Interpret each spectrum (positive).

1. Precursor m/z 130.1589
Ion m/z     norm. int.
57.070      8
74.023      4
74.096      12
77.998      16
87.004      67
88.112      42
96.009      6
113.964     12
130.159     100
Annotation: Composition C8H20N+; not identified further. Possibly formed in the source. RT = 426 s

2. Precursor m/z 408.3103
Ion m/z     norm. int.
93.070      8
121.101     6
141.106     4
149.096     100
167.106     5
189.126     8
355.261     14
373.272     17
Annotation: C24H42NO4+; most likely C24H38O4 as [M+NH4]+. No structure assigned. Class: Steroids and steroid derivatives. This scan alone may not settle the call. Confidence 0.71. RT = 425 s.
Assigned peaks: 93.070 C7H9+; 121.101 C9H13+; 149.096 C10H13O+; 167.106 C10H15O2+; 189.126 C13H17O+; 355.261 C24H35O2+; 373.272 C24H37O3+
Structure candidates for C24H38O4 [M+NH4]+, most likely first: 20% 7alpha-hydroxy-3-oxo-5beta-cholan-24-oate, CC(CCC(=O)O)C1CCC2C3C(O)CC4CC(=O)CCC4(C)C3CCC12C; 18% 12alpha-hydroxy-3-oxo-5beta-cholan-24-oate, CC(CCC(=O)O)C1CCC2C3CCC4CC(=O)CCC4(C)C3CC(O)C12C; 9% CC(CCC(=O)O)C1CCC2C3CC(=O)C4CC(O)CCC4(C)C3CCC12C; 4% 1alpha-Hydroxy-3-oxo-5beta-cholan-24-oic Acid, CC(CCC(=O)O)C1CCC2C3CCC4CC(=O)CC(O)C4(C)C3CCC12C; 3% 7-Ketoisodeoxycholic acid, CC(CCC(=O)O)C1CCC2C3C(=O)CC4CCCCC4(C)C3CC(O)C12C; 46% not listed

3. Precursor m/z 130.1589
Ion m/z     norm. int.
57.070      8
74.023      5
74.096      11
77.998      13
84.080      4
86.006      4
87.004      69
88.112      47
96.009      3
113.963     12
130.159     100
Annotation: Composition C8H20N+; not identified further. Possibly formed in the source. RT = 429 s

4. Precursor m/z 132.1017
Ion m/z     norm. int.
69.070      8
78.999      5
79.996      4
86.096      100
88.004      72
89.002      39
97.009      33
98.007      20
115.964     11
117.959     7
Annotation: C6H14NO2+; most likely C6H13NO2 as [M+H]+. No structure assigned. Some main peaks are unassigned, so the spectrum may be mixed. RT = 427 s

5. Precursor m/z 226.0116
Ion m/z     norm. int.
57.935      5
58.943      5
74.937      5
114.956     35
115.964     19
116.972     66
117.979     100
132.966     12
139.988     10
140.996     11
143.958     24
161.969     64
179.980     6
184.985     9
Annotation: Likely inorganic or metal-containing ion. Confidence 0.80. RT = 416 s

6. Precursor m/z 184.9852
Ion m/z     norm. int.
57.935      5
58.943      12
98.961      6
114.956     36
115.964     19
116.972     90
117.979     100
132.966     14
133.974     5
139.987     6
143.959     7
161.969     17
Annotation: Likely inorganic or metal-containing ion. Confidence 0.80. RT = 418 s

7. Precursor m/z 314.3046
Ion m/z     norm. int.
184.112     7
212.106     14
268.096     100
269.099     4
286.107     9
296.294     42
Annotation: Tentative composition C19H40NO2+. This scan alone may not settle the call. Some main peaks are unassigned, so the spectrum may be mixed. RT = 416 s

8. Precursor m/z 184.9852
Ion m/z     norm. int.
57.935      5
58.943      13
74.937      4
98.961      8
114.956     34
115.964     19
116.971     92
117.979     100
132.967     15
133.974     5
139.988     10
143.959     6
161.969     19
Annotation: Likely inorganic or metal-containing ion. Confidence 0.80. RT = 422 s

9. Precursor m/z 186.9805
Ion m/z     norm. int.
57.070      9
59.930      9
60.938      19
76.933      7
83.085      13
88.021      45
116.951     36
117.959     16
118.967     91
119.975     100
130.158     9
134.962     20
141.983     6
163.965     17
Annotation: Likely inorganic or metal-containing ion. Confidence 0.80. RT = 430 s

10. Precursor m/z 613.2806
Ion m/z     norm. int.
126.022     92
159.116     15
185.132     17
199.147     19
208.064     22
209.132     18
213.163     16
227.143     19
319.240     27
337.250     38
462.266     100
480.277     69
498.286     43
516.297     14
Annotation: Tentatively 3-Sulfocholyltaurine, CC(CCC(=O)NCCS(=O)(=O)O)C1CCC2C3C(O)CC4CC(OS(=O)(=O)O)CCC4(C)C3CC(O)C12C or a related isomer (C26H45NO10S2, [M+NH4]+). Class: Steroids and steroid derivatives. Confidence 0.52. RT = 421 s.
Assigned peaks: 126.022 C2H8NO3S+; 159.116 C12H15+; 185.132 C14H17+; 199.147 C15H19+; 208.064 C7H14NO4S+; 213.163 C16H21+; 227.143 C16H19O+; 516.297 C26H46NO7S+
Structure candidates for C26H45NO10S2 [M+NH4]+, most likely first: 26% 3-Sulfocholyltaurine, CC(CCC(=O)NCCS(=O)(=O)O)C1CCC2C3C(O)CC4CC(OS(=O)(=O)O)CCC4(C)C3CC(O)C12C; 16% CC(CCC(=O)NCCS(=O)(=O)O)C1CCC2C3C(OS(=O)(=O)O)CC4CC(O)CCC4(C)C3CC(O)C12C; 58% not listed

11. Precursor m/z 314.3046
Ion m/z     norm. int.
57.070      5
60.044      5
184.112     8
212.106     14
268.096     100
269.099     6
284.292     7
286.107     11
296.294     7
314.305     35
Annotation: Tentative composition C19H40NO2+. Some main peaks are unassigned, so the spectrum may be mixed. RT = 426 s

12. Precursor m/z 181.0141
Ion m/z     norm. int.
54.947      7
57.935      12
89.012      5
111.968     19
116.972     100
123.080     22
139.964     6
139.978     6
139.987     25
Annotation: Likely inorganic or metal-containing ion. Confidence 0.80. RT = 417 s

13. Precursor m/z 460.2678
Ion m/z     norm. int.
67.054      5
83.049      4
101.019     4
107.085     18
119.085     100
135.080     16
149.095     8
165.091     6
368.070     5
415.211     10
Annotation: Tentative composition C26H38NO6+. This scan alone may not settle the call. Confidence 0.66. RT = 417 s.
Assigned peaks: 67.054 C5H7+; 83.049 C5H7O+; 107.085 C8H11+; 119.085 C9H11+; 135.080 C9H11O+; 149.095 C10H13O+; 165.091 C10H13O2+; 415.211 C24H31O6+

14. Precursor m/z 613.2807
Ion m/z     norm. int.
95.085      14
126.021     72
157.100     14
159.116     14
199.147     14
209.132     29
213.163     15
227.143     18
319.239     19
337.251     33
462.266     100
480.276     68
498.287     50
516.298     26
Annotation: Tentatively 3-Sulfocholyltaurine, CC(CCC(=O)NCCS(=O)(=O)O)C1CCC2C3C(O)CC4CC(OS(=O)(=O)O)CCC4(C)C3CC(O)C12C or a related isomer (C26H45NO10S2, [M+NH4]+). Class: Steroids and steroid derivatives. Confidence 0.52. RT = 428 s.
Assigned peaks: 95.085 C7H11+; 126.021 C2H8NO3S+; 157.100 C12H13+; 159.116 C12H15+; 199.147 C15H19+; 213.163 C16H21+; 227.143 C16H19O+; 516.298 C26H46NO7S+
Structure candidates for C26H45NO10S2 [M+NH4]+, most likely first: 26% 3-Sulfocholyltaurine, CC(CCC(=O)NCCS(=O)(=O)O)C1CCC2C3C(O)CC4CC(OS(=O)(=O)O)CCC4(C)C3CC(O)C12C; 16% CC(CCC(=O)NCCS(=O)(=O)O)C1CCC2C3C(OS(=O)(=O)O)CC4CC(O)CCC4(C)C3CC(O)C12C; 58% not listed

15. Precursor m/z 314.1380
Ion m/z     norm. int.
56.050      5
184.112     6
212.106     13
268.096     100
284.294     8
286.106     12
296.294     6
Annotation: [M+H]+ of C18H19NO4; best candidate, uncertain: Coumarin 314, CCOC(=O)c1cc2cc3c4c(c2oc1=O)CCCN4CCC3. Class: Coumarins and derivatives. Confidence 0.51. RT = 427 s.
Assigned peaks: 56.050 C3H6N+; 184.112 C13H14N+; 212.106 C14H14NO+; 268.096 C16H14NO3+; 286.106 C16H16NO4+
Structure candidates for C18H19NO4 [M+H]+, most likely first: 51% Coumarin 314, CCOC(=O)c1cc2cc3c4c(c2oc1=O)CCCN4CCC3; 49% not listed

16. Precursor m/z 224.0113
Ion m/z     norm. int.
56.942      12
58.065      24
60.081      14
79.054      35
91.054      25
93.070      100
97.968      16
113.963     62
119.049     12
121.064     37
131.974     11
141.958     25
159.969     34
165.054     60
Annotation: Likely inorganic or metal-containing ion. This scan alone may not settle the call. Confidence 0.76. RT = 429 s

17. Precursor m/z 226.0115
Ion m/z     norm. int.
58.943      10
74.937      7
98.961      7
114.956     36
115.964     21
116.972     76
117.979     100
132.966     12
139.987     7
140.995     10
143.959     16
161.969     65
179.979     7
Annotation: Likely inorganic or metal-containing ion. Confidence 0.80. RT = 421 s

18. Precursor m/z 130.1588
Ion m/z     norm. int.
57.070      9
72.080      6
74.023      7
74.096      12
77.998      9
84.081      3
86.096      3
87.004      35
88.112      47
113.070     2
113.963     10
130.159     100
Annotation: Tentative composition C8H20N+. Class: Organonitrogen compounds. This scan alone may not settle the call. Confidence 0.90. RT = 415 s.
Assigned peaks: 57.070 C4H9+; 72.080 C4H10N+; 74.096 C4H12N+; 86.096 C5H12N+; 88.112 C5H14N+; 130.159 precursor

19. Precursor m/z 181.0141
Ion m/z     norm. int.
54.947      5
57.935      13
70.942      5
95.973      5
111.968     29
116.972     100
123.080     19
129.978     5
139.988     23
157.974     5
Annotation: Likely inorganic or metal-containing ion. Confidence 0.80. RT = 424 s

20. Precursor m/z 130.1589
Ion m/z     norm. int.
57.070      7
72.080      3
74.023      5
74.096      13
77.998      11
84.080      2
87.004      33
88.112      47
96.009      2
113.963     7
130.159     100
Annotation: Composition C8H20N+; not identified further. Class: Organonitrogen compounds. This scan alone may not settle the call. Confidence 0.95. RT = 418 s.
Assigned peaks: 57.070 C4H9+; 72.080 C4H10N+; 74.096 C4H12N+; 88.112 C5H14N+; 130.159 precursor

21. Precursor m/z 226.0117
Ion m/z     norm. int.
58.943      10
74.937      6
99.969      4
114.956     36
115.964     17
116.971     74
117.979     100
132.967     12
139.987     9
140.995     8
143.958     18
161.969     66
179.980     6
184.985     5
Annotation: Likely inorganic or metal-containing ion. Confidence 0.80. RT = 425 s

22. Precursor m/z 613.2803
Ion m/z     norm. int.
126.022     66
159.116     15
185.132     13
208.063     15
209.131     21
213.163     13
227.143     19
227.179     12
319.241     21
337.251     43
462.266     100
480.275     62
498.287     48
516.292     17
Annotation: Tentatively 3-Sulfocholyltaurine, CC(CCC(=O)NCCS(=O)(=O)O)C1CCC2C3C(O)CC4CC(OS(=O)(=O)O)CCC4(C)C3CC(O)C12C or a related isomer (C26H45NO10S2, [M+NH4]+). Class: Steroids and steroid derivatives. Confidence 0.52. RT = 414 s.
Assigned peaks: 126.022 C2H8NO3S+; 159.116 C12H15+; 185.132 C14H17+; 208.063 C7H14NO4S+; 213.163 C16H21+; 227.143 C16H19O+; 227.179 C17H23+
Structure candidates for C26H45NO10S2 [M+NH4]+, most likely first: 26% 3-Sulfocholyltaurine, CC(CCC(=O)NCCS(=O)(=O)O)C1CCC2C3C(O)CC4CC(OS(=O)(=O)O)CCC4(C)C3CC(O)C12C; 16% CC(CCC(=O)NCCS(=O)(=O)O)C1CCC2C3C(OS(=O)(=O)O)CC4CC(O)CCC4(C)C3CC(O)C12C; 58% not listed

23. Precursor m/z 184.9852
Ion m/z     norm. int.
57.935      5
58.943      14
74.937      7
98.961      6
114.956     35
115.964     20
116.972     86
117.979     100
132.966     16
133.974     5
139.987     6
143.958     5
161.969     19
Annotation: Likely inorganic or metal-containing ion. Confidence 0.80. RT = 426 s

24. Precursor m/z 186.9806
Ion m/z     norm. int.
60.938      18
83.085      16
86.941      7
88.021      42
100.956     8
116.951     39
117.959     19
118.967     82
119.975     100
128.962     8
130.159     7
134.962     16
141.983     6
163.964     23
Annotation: Likely inorganic or metal-containing ion. Confidence 0.80. RT = 425 s

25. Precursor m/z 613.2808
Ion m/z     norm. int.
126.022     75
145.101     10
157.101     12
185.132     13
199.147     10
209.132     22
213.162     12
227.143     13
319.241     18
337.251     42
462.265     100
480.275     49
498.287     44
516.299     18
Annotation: Tentatively 3-Sulfocholyltaurine, CC(CCC(=O)NCCS(=O)(=O)O)C1CCC2C3C(O)CC4CC(OS(=O)(=O)O)CCC4(C)C3CC(O)C12C or a related isomer (C26H45NO10S2, [M+NH4]+). Class: Steroids and steroid derivatives. Confidence 0.52. RT = 424 s.
Assigned peaks: 126.022 C2H8NO3S+; 145.101 C11H13+; 157.101 C12H13+; 185.132 C14H17+; 199.147 C15H19+; 213.162 C16H21+; 227.143 C16H19O+; 516.299 C26H46NO7S+
Structure candidates for C26H45NO10S2 [M+NH4]+, most likely first: 26% 3-Sulfocholyltaurine, CC(CCC(=O)NCCS(=O)(=O)O)C1CCC2C3C(O)CC4CC(OS(=O)(=O)O)CCC4(C)C3CC(O)C12C; 16% CC(CCC(=O)NCCS(=O)(=O)O)C1CCC2C3C(OS(=O)(=O)O)CC4CC(O)CCC4(C)C3CC(O)C12C; 58% not listed

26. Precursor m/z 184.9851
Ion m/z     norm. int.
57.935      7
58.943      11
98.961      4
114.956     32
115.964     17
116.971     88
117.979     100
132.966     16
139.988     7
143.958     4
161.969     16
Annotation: Likely inorganic or metal-containing ion. Confidence 0.80. RT = 415 s

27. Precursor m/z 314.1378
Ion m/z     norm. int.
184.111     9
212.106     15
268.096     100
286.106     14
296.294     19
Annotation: [M+H]+ of C18H19NO4; best candidate, uncertain: Coumarin 314, CCOC(=O)c1cc2cc3c4c(c2oc1=O)CCCN4CCC3. Class: Coumarins and derivatives. Confidence 0.51. RT = 420 s.
Assigned peaks: 184.111 C13H14N+; 212.106 C14H14NO+; 268.096 C16H14NO3+; 286.106 C16H16NO4+
Structure candidates for C18H19NO4 [M+H]+, most likely first: 51% Coumarin 314, CCOC(=O)c1cc2cc3c4c(c2oc1=O)CCCN4CCC3; 49% not listed

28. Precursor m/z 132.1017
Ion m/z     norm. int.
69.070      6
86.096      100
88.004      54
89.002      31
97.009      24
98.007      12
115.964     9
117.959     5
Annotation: C6H14NO2+; most likely C6H13NO2 as [M+H]+. No structure assigned. Some main peaks are unassigned, so the spectrum may be mixed. RT = 419 s

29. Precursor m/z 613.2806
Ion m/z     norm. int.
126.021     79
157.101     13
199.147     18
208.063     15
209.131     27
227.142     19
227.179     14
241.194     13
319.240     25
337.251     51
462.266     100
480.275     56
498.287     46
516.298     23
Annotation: Tentatively 3-Sulfocholyltaurine, CC(CCC(=O)NCCS(=O)(=O)O)C1CCC2C3C(O)CC4CC(OS(=O)(=O)O)CCC4(C)C3CC(O)C12C or a related isomer (C26H45NO10S2, [M+NH4]+). Class: Steroids and steroid derivatives. Confidence 0.52. RT = 418 s.
Assigned peaks: 126.021 C2H8NO3S+; 157.101 C12H13+; 199.147 C15H19+; 208.063 C7H14NO4S+; 227.142 C16H19O+; 227.179 C17H23+; 516.298 C26H46NO7S+
Structure candidates for C26H45NO10S2 [M+NH4]+, most likely first: 26% 3-Sulfocholyltaurine, CC(CCC(=O)NCCS(=O)(=O)O)C1CCC2C3C(O)CC4CC(OS(=O)(=O)O)CCC4(C)C3CC(O)C12C; 16% CC(CCC(=O)NCCS(=O)(=O)O)C1CCC2C3C(OS(=O)(=O)O)CC4CC(O)CCC4(C)C3CC(O)C12C; 58% not listed

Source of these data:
Species: Mus musculus
MS platform: Q Exactive
Study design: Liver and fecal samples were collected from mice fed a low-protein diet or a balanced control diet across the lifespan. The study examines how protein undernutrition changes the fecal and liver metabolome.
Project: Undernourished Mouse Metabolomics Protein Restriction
